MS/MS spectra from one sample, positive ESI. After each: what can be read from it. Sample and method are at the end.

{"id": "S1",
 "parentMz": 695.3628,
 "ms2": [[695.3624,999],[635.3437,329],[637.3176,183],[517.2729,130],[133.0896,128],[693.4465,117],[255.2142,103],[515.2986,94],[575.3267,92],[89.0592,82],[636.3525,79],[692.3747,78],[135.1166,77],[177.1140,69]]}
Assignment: Best ion formula, uncertain: C35H52N4NaO9+. (p = 0.59). RT 6.1 min.
Annotated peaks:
  695.3624: precursor
  637.3176: C32H46N4NaO8+ loss of C3H6O
  575.3267: C29H48N2NaO8+ loss of C6H4N2O
  515.2986: C29H40N4NaO3+ loss of C6H12O6
  255.2142: C11H28N4NaO+
  135.1166: C10H15+
Candidates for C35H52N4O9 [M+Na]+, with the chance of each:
  CCCNC1=C2CC(C)CC(OC)C(OC(=O)CCCN)C(C)C=C(C)C(OC(N)=O)C(OC)C=CC=C(C)C(=O)NC(=CC1=O)C2=O (0.10)
  not listed (0.90)

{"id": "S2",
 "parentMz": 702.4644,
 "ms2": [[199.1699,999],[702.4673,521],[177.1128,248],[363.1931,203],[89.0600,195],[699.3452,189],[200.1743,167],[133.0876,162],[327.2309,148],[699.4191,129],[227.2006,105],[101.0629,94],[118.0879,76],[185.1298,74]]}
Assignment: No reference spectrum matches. No confident formula. Small ions: 89.0600 C4H9O2+. Often a marker: 89.0600 (polyethylene glycol unit); isomers are possible. RT 6.1 min.

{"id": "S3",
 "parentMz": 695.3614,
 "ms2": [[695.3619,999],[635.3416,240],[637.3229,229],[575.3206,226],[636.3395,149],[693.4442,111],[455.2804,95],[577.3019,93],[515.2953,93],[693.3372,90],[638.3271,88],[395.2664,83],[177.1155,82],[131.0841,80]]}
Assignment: Best ion formula, uncertain: C36H55O13+. This scan alone may not settle the call. RT 6.1 min.

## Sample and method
Organism: Homo sapiens
Mass spectrometer: maXis impact HD
Extract: 90% ethanol-water
Material: stool (fecal swab)
Method: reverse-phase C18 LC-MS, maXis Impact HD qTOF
Data set: American Gut Phase 1 - Metabolomics
Accession: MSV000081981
